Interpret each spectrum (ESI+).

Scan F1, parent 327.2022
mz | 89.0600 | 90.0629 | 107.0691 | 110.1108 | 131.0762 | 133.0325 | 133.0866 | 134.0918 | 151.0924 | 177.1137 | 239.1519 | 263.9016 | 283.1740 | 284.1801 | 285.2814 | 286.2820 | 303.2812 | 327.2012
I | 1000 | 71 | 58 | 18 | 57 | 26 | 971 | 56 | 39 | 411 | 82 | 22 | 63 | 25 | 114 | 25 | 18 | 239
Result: Tentatively heptaethylene glycol, OCCOCCOCCOCCOCCOCCOCCO (C14H30O8, [M+H]+). This scan alone may not settle the call. Elutes at 1.1 min.
Structure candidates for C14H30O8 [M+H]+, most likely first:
  heptaethylene glycol, OCCOCCOCCOCCOCCOCCOCCO 0.54
  CCOC(O)COCCOCCOCCOCCOCCO 0.04
  other 0.42
Peak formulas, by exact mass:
  327.2012 C14H31O8+ (precursor)
  177.1137 C8H17O4+ (C6H14O4 lost)
  133.0866 C6H13O3+ (C8H18O5 lost)
  89.0600 C4H9O2+

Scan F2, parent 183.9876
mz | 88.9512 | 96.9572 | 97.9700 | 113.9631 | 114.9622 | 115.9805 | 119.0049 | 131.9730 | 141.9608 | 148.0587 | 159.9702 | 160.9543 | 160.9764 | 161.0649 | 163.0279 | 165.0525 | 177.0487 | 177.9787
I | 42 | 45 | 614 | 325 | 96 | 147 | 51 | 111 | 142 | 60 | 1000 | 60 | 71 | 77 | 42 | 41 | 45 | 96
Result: Reads as inorganic or metal-containing ion. Elutes at 1.0 min.

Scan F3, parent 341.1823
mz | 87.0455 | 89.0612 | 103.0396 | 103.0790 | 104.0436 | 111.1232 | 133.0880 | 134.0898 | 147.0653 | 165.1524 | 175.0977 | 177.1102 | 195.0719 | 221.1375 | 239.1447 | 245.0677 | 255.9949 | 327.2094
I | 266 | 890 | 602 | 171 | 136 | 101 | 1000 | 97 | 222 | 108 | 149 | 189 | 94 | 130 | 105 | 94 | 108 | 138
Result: Mass differences fit C6H8O6 to 165.1524. Low-mass fragments fit 103.0396 C4H7O3+, 87.0455 C4H7O2+. Elutes at 1.1 min.

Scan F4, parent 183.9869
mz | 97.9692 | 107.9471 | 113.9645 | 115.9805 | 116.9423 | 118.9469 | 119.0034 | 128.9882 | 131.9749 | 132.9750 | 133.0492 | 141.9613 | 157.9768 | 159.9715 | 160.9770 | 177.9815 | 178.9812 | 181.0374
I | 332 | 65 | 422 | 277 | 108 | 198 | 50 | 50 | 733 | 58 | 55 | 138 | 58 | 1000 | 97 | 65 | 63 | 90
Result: Reads as inorganic or metal-containing ion. Elutes at 1.2 min.

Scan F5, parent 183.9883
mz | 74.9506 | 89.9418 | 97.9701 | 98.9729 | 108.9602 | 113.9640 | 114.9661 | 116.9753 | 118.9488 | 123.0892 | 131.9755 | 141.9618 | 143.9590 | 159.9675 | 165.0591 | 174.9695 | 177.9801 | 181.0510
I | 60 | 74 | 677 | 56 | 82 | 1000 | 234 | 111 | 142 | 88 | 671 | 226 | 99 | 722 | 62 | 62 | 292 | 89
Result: Reads as inorganic or metal-containing ion. Elutes at 1.0 min.

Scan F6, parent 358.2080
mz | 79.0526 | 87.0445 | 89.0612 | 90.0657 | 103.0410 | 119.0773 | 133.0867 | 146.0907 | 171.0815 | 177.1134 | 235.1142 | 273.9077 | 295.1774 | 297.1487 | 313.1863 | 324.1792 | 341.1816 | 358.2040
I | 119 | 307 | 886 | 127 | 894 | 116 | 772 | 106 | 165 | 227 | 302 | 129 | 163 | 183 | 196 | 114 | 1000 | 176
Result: Likely magnesium adduct ion: MgC16H33N3O2Cl+. Elutes at 1.1 min.

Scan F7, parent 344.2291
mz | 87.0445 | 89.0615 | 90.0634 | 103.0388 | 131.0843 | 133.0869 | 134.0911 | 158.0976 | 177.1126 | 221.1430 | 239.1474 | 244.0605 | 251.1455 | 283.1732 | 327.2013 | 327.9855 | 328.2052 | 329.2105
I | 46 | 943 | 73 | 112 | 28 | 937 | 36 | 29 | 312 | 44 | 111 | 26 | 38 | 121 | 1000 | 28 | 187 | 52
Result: Tentatively heptaethylene glycol, OCCOCCOCCOCCOCCOCCOCCO (C14H30O8, [M+NH4]+). This scan alone may not settle the call. Elutes at 1.1 min.
Structure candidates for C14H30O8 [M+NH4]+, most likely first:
  heptaethylene glycol, OCCOCCOCCOCCOCCOCCOCCO 0.53
  other 0.47
Peak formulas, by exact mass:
  327.2013 C14H31O8+ (NH3 lost)
  177.1126 C8H17O4+ (C6H17NO4 lost)
  133.0869 C6H13O3+
  103.0388 C4H7O3+
  87.0445 C4H7O2+

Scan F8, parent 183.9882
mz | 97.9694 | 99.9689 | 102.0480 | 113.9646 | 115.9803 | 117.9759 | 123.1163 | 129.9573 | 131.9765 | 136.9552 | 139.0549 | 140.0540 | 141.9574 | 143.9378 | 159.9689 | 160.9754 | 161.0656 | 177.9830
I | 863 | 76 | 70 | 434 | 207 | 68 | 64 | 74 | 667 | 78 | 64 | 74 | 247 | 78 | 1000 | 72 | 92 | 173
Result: Reads as inorganic or metal-containing ion. Elutes at 1.0 min.

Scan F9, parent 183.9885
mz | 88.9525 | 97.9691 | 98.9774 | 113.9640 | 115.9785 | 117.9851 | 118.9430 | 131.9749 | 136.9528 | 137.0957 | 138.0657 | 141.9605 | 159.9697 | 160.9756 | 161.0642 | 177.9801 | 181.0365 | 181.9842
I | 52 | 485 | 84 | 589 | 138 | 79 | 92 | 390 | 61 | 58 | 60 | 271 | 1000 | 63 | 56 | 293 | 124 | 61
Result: Reads as inorganic or metal-containing ion. Elutes at 1.1 min.

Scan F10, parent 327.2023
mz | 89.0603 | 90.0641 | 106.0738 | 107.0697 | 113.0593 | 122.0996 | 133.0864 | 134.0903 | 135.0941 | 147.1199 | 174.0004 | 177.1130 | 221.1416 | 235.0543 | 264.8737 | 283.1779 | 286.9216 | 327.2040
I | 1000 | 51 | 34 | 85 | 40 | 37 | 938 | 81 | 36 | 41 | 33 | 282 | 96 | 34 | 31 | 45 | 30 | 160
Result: Tentatively heptaethylene glycol, OCCOCCOCCOCCOCCOCCOCCO (C14H30O8, [M+H]+). This scan alone may not settle the call. Elutes at 1.1 min.
Structure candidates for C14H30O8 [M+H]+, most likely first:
  heptaethylene glycol, OCCOCCOCCOCCOCCOCCOCCO 0.54
  CCOC(O)COCCOCCOCCOCCOCCO 0.03
  other 0.43
Peak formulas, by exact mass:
  327.2040 C14H31O8+ (precursor)
  283.1779 C12H27O7+ (C2H4O lost)
  177.1130 C8H17O4+ (C6H14O4 lost)
  133.0864 C6H13O3+ (C8H18O5 lost)
  89.0603 C4H9O2+

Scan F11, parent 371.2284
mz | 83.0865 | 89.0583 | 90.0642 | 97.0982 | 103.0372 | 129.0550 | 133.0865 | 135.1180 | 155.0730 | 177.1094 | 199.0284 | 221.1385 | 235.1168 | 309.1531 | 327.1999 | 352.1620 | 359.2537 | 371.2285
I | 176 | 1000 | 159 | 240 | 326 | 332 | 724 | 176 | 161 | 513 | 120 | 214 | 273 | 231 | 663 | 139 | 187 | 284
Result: Tentative composition C16H35O9+. This scan alone may not settle the call. Elutes at 1.2 min.

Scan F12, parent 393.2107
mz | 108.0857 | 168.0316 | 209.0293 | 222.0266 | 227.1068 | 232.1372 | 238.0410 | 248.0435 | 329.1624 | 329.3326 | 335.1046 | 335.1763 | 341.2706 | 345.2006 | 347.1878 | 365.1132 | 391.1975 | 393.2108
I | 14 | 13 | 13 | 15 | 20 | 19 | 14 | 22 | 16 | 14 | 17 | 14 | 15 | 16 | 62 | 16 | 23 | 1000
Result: Tentative composition C16H34NaO9+. This ion alone may not settle the call. Elutes at 1.2 min.

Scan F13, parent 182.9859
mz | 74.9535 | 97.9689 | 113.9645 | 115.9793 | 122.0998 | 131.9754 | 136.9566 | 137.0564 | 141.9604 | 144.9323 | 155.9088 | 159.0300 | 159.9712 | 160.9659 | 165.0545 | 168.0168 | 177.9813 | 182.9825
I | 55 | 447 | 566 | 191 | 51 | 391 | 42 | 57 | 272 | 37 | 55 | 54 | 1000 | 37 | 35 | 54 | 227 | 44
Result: Reads as inorganic or metal-containing ion. Elutes at 0.9 min.

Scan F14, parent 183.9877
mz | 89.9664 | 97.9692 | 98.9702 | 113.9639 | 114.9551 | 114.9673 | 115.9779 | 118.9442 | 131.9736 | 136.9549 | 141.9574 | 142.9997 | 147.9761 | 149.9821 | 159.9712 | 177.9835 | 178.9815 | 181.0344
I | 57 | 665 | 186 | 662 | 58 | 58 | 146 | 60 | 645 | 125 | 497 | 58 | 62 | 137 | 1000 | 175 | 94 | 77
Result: Reads as inorganic or metal-containing ion. Elutes at 1.0 min.

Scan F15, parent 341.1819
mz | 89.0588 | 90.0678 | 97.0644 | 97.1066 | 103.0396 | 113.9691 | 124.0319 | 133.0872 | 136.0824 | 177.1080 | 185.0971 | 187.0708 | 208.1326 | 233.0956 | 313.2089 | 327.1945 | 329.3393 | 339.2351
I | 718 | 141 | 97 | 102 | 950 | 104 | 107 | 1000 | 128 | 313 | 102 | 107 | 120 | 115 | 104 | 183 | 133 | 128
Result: Low-mass fragments fit 133.0872 C6H13O3+, 103.0396 C4H7O3+. Possible markers: 133.0872 (polyethylene glycol unit). Elutes at 1.0 min.

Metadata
Organism or sample type: Homo sapiens
MS platform: maXis
Study design: Fecal swab extracts from American Gut participants were profiled by untargeted LC-MS/MS. The design compares people who eat more than 30 types of plants per week with those who eat fewer than 10.
Preparation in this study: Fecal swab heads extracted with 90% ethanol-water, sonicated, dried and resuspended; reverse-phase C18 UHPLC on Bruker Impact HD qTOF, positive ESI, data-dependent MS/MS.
Material: feces (swab extract)
Extract: 90% ethanol-water
Study: AMG Veg 500 09222016
Tags: fecal, American Gut, plant eaters
